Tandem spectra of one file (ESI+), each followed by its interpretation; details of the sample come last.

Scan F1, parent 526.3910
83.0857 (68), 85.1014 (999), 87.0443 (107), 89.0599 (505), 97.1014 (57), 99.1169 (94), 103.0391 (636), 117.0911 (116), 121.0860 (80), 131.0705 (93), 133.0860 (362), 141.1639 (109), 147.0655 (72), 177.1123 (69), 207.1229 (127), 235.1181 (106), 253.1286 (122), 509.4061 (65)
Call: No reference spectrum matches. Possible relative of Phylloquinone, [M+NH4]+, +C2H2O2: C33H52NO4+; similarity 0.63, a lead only. No confident formula. Low-mass fragments fit 147.0655 C6H11O4+, 141.1639 C10H21+, 131.0705 C6H11O3+, 121.0860 C5H13O3+, 117.0911 C6H13O2+, 103.0391 C4H7O3+, 99.1169 C7H15+, 97.1014 C7H13+, 89.0599 C4H9O2+, 87.0443 C4H7O2+, 85.1014 C6H13+, 83.0857 C6H11+. Often a marker: 89.0599 (polyethylene glycol unit); isomers are possible. Retention time: 6.5 min.

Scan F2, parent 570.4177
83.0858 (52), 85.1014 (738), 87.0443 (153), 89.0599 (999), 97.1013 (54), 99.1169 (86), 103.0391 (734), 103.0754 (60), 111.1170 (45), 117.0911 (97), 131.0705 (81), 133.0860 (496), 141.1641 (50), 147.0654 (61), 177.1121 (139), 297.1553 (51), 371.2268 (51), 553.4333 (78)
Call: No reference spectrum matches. No confident formula. Low-mass fragments fit 147.0654 C6H11O4+, 141.1641 C10H21+, 131.0705 C6H11O3+, 117.0911 C6H13O2+, 103.0754 C5H11O2+, 103.0391 C4H7O3+, 99.1169 C7H15+, 97.1013 C7H13+, 89.0599 C4H9O2+, 87.0443 C4H7O2+, 85.1014 C6H13+, 83.0858 C6H11+. Often a marker: 89.0599 (polyethylene glycol unit); isomers are possible. Retention time: 6.5 min.

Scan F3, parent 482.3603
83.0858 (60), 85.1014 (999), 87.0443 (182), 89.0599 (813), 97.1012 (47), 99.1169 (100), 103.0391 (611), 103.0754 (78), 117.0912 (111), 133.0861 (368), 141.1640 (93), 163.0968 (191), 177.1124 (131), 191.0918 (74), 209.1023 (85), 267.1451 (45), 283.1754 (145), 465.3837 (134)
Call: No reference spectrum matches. Formula candidates: C24H53NO6P+ (score 0.21, explains 88%). Low-mass fragments fit 163.0968 C7H15O4+, 141.1640 C10H21+, 117.0912 C6H13O2+, 103.0754 C5H11O2+, 103.0391 C4H7O3+, 99.1169 C7H15+, 89.0599 C4H9O2+, 87.0443 C4H7O2+, 85.1014 C6H13+, 83.0858 C6H11+. Often a marker: 89.0599 (polyethylene glycol unit); isomers are possible. Retention time: 6.6 min.

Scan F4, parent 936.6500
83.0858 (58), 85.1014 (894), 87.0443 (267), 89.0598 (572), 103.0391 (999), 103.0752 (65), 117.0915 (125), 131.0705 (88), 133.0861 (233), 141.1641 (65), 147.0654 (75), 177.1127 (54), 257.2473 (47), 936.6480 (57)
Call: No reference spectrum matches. No confident formula. Low-mass fragments fit 147.0654 C6H11O4+, 141.1641 C10H21+, 131.0705 C6H11O3+, 117.0915 C6H13O2+, 103.0752 C5H11O2+, 103.0391 C4H7O3+, 89.0598 C4H9O2+, 87.0443 C4H7O2+, 85.1014 C6H13+, 83.0858 C6H11+. Often a marker: 89.0598 (polyethylene glycol unit); isomers are possible. Retention time: 6.7 min.

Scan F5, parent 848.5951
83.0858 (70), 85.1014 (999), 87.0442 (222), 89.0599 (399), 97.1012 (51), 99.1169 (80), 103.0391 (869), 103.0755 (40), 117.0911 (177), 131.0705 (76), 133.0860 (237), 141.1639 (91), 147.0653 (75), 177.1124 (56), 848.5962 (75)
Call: C41H86NO16+; most likely C41H82O16 as [M+NH4]+. No structure assigned. Confidence 0.74. Retention time: 6.7 min.
Peak assignments: m/z 83.0858 C6H11+ | m/z 85.1014 C6H13+ | m/z 87.0442 C4H7O2+ | m/z 89.0599 C4H9O2+ | m/z 97.1012 C7H13+ | m/z 99.1169 C7H15+ | m/z 103.0391 C4H7O3+ | m/z 103.0755 C5H11O2+ | m/z 117.0911 C6H13O2+ | m/z 131.0705 C6H11O3+ | m/z 141.1639 C10H21+ | m/z 147.0653 C6H11O4+ | m/z 177.1124 C8H17O4+ | m/z 848.5962 precursor
Candidates for C41H82O16 [M+NH4]+, with the chance of each: 9% CCCCCCCCCCCCCOCCOCCOCCOCCOCCOCCOCCOCCOCCOCCOCCOCCOCCOCC(=O)O (in silico) | 3% CCCCCCCCCCCCCOC(=O)COCCOCCOCCOCCOCCOCCOCCOCCOCCOCCOCCOCCOCCO (in silico) | 88% none of these

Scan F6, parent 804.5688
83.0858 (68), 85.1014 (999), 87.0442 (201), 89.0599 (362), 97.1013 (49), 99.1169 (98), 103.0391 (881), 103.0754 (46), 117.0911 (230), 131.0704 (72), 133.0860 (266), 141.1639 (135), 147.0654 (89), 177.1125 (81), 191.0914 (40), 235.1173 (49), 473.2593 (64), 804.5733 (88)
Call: Tentatively CCCCCCCCCCCCCOCCOCCOCCOCCOCCOCCOCCOCCOCCOCCOCCOCCOCC(=O)O or a related isomer (C39H78O15, [M+NH4]+). Likely class: Carboxylic acids and derivatives. Confidence 0.51. Retention time: 6.7 min.
Peak assignments: m/z 83.0858 C6H11+ | m/z 85.1014 C6H13+ | m/z 87.0442 C4H7O2+ | m/z 89.0599 C4H9O2+ | m/z 97.1013 C7H13+ | m/z 99.1169 C7H15+ | m/z 103.0391 C4H7O3+ | m/z 103.0754 C5H11O2+ | m/z 117.0911 C6H13O2+ | m/z 131.0704 C6H11O3+ | m/z 141.1639 C10H21+ | m/z 147.0654 C6H11O4+ | m/z 177.1125 C8H17O4+ | m/z 191.0914 C8H15O5+ | m/z 235.1173 C10H19O6+ | m/z 473.2593 C20H41O12+ | m/z 804.5733 precursor
Candidates for C39H78O15 [M+NH4]+, with the chance of each: 44% CCCCCCCCCCCCCOCCOCCOCCOCCOCCOCCOCCOCCOCCOCCOCCOCCOCC(=O)O | 3% CCCCCCCCCCCCCOC(=O)COCCOCCOCCOCCOCCOCCOCCOCCOCCOCCOCCOCCO (in silico) | 3% CCCCCCCCCCCCOCCOCCOCCOCCOCCOCCOCCOCCOCCOCCOCCOCCOCC(=O)OC | 50% none of these

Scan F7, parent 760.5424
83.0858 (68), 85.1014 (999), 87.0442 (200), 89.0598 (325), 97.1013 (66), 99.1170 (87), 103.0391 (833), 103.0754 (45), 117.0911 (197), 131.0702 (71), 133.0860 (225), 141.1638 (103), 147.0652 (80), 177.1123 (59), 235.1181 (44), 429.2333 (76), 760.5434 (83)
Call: Tentatively CCCCCCCCCCCCCOCCOCCOCCOCCOCCOCCOCCOCCOCCOCCOCCOCC(=O)O or a related isomer (C37H74O14, [M+NH4]+). Likely class: Carboxylic acids and derivatives. Confidence 0.52. Retention time: 6.7 min.
Peak assignments: m/z 83.0858 C6H11+ | m/z 85.1014 C6H13+ | m/z 87.0442 C4H7O2+ | m/z 89.0598 C4H9O2+ | m/z 97.1013 C7H13+ | m/z 99.1170 C7H15+ | m/z 103.0391 C4H7O3+ | m/z 103.0754 C5H11O2+ | m/z 117.0911 C6H13O2+ | m/z 131.0702 C6H11O3+ | m/z 141.1638 C10H21+ | m/z 147.0652 C6H11O4+ | m/z 177.1123 C8H17O4+ | m/z 235.1181 C10H19O6+ | m/z 429.2333 C18H37O11+ | m/z 760.5434 precursor
Candidates for C37H74O14 [M+NH4]+, with the chance of each: 52% CCCCCCCCCCCCCOCCOCCOCCOCCOCCOCCOCCOCCOCCOCCOCCOCC(=O)O | 48% none of these

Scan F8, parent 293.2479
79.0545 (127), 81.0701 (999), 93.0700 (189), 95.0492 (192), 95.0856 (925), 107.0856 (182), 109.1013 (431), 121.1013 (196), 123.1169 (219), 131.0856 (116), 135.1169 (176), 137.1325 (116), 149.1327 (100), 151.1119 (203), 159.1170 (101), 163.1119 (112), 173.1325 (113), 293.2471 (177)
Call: Tentatively the lipid FA 18:3 methyl ester (C19H32O2, [M+H]+). Confidence 0.54. Retention time: 6.8 min.
Peak assignments: m/z 79.0545 C6H7+ | m/z 81.0701 C6H9+ | m/z 93.0700 C7H9+ | m/z 95.0492 C6H7O+ | m/z 95.0856 C7H11+ | m/z 107.0856 C8H11+ | m/z 109.1013 C8H13+ | m/z 121.1013 C9H13+ | m/z 123.1169 C9H15+ | m/z 131.0856 C10H11+ | m/z 135.1169 C10H15+ | m/z 137.1325 C10H17+ | m/z 149.1327 C11H17+ | m/z 151.1119 C10H15O+ | m/z 159.1170 C12H15+ | m/z 163.1119 C11H15O+ | m/z 293.2471 precursor

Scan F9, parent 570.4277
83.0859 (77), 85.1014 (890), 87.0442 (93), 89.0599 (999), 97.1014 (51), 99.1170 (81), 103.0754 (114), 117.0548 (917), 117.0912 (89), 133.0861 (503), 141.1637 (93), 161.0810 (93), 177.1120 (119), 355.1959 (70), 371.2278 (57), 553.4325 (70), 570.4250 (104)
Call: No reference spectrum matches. No confident formula. Low-mass fragments fit 161.0810 C7H13O4+, 141.1637 C10H21+, 117.0912 C6H13O2+, 117.0548 C5H9O3+, 103.0754 C5H11O2+, 99.1170 C7H15+, 97.1014 C7H13+, 89.0599 C4H9O2+, 87.0442 C4H7O2+, 85.1014 C6H13+, 83.0859 C6H11+. Often a marker: 89.0599 (polyethylene glycol unit); isomers are possible. Retention time: 6.8 min.

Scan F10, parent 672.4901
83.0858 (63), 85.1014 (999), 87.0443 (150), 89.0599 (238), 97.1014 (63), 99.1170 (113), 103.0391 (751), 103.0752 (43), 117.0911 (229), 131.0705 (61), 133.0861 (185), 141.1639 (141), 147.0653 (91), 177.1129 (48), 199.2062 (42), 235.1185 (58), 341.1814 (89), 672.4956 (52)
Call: C33H70NO12+; most likely C33H66O12 as [M+NH4]+. No structure assigned. A better scan would help confirm this. Confidence 0.80. Retention time: 6.8 min.
Peak assignments: m/z 83.0858 C6H11+ | m/z 85.1014 C6H13+ | m/z 87.0443 C4H7O2+ | m/z 89.0599 C4H9O2+ | m/z 97.1014 C7H13+ | m/z 99.1170 C7H15+ | m/z 103.0391 C4H7O3+ | m/z 103.0752 C5H11O2+ | m/z 117.0911 C6H13O2+ | m/z 131.0705 C6H11O3+ | m/z 141.1639 C10H21+ | m/z 147.0653 C6H11O4+ | m/z 177.1129 C8H17O4+ | m/z 199.2062 C13H27O+ | m/z 235.1185 C10H19O6+ | m/z 341.1814 C14H29O9+ | m/z 672.4956 precursor
Candidates for C33H66O12 [M+NH4]+, with the chance of each: 12% CCCCCCCCCCCCOCCOCCOCCOCCOCCOCCOCCOCCOCCOCCC(=O)O | 7% CCCCCCCCCCCCOCCOCCOCCOCCOCCOCCOCCOCCOCCOCC(=O)OC | 5% CCCCCCCCCCCOCCOCCOCCOCCOCCOCCOCCOCCOCCOCCC(=O)OC (in silico) | 76% none of these

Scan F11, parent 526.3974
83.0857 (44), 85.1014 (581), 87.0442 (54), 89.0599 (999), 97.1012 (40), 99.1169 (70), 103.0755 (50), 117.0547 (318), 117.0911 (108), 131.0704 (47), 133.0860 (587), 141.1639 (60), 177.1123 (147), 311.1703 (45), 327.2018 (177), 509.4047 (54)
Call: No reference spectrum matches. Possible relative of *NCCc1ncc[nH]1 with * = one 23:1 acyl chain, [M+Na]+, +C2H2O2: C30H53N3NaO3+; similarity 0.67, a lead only. No confident formula. Low-mass fragments fit 141.1639 C10H21+, 117.0911 C6H13O2+, 117.0547 C5H9O3+, 103.0755 C5H11O2+, 99.1169 C7H15+, 89.0599 C4H9O2+, 87.0442 C4H7O2+, 85.1014 C6H13+. Often a marker: 89.0599 (polyethylene glycol unit); isomers are possible. Retention time: 6.8 min.

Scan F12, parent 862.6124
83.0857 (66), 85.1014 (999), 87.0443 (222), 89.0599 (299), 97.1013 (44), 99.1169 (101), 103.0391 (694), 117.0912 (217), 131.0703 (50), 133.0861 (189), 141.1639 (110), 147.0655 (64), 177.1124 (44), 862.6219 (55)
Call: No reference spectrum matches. No confident formula. Low-mass fragments fit 147.0655 C6H11O4+, 141.1639 C10H21+, 117.0912 C6H13O2+, 103.0391 C4H7O3+, 99.1169 C7H15+, 89.0599 C4H9O2+, 87.0443 C4H7O2+, 85.1014 C6H13+, 83.0857 C6H11+. Often a marker: 89.0599 (polyethylene glycol unit); isomers are possible. Retention time: 7.0 min.

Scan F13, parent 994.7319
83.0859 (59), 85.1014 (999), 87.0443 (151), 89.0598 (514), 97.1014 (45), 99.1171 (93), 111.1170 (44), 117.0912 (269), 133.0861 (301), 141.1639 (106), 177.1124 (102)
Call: C49H104NO18+; most likely C49H100O18 as [M+NH4]+. No structure assigned. Confidence 0.79. Retention time: 7.2 min.
Peak assignments: m/z 83.0859 C6H11+ | m/z 85.1014 C6H13+ | m/z 87.0443 C4H7O2+ | m/z 89.0598 C4H9O2+ | m/z 97.1014 C7H13+ | m/z 99.1171 C7H15+ | m/z 111.1170 C8H15+ | m/z 117.0912 C6H13O2+ | m/z 141.1639 C10H21+ | m/z 177.1124 C8H17O4+
Candidates for C49H100O18 [M+NH4]+, with the chance of each: 44% CCCCCCCCCCCCCCCOCCOCCOCCOCCOCCOCCOCCOCCOCCOCCOCCOCCOCCOCCOCCOCCOCCO | 56% none of these

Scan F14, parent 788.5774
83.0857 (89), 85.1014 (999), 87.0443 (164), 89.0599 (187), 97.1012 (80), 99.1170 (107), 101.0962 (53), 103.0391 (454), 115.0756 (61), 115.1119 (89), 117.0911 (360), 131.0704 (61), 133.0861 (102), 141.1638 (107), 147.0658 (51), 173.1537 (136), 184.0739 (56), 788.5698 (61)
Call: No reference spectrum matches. No confident formula. Low-mass fragments fit 173.1537 C10H21O2+, 141.1638 C10H21+, 131.0704 C6H11O3+, 117.0911 C6H13O2+, 115.1119 C7H15O+, 115.0756 C6H11O2+, 103.0391 C4H7O3+, 101.0962 C6H13O+, 99.1170 C7H15+, 97.1012 C7H13+, 89.0599 C4H9O2+, 87.0443 C4H7O2+, 85.1014 C6H13+, 83.0857 C6H11+. Often a marker: 89.0599 (polyethylene glycol unit); isomers are possible. Retention time: 7.3 min.

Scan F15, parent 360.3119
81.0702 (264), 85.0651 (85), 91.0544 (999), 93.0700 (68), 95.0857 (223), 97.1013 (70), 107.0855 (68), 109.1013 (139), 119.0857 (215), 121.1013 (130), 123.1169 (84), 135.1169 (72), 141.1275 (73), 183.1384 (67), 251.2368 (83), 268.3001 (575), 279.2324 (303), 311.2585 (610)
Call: Best ion formula, uncertain: C20H42NO4+. Confidence 0.77. Retention time: 7.4 min.
Peak assignments: m/z 81.0702 C6H9+ | m/z 85.0651 C5H9O+ | m/z 91.0544 C7H7+ | m/z 93.0700 C7H9+ | m/z 95.0857 C7H11+ | m/z 97.1013 C7H13+ | m/z 107.0855 C8H11+ | m/z 109.1013 C8H13+ | m/z 119.0857 C9H11+ | m/z 121.1013 C9H13+ | m/z 123.1169 C9H15+ | m/z 135.1169 C10H15+ | m/z 141.1275 C9H17O+ | m/z 183.1384 C11H19O2+ | m/z 251.2368 C17H31O+ | m/z 268.3001 C18H38N+ (C2H4O4 lost) | m/z 279.2324 C18H31O2+ (C2H11NO2 lost) | m/z 311.2585 C19H35O3+ (CH7NO lost)

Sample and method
Organism listed for the study: Homo sapiens
Mass spectrometer: Q Exactive
This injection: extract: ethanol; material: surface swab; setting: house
Project: Homechem LCMS data
Repository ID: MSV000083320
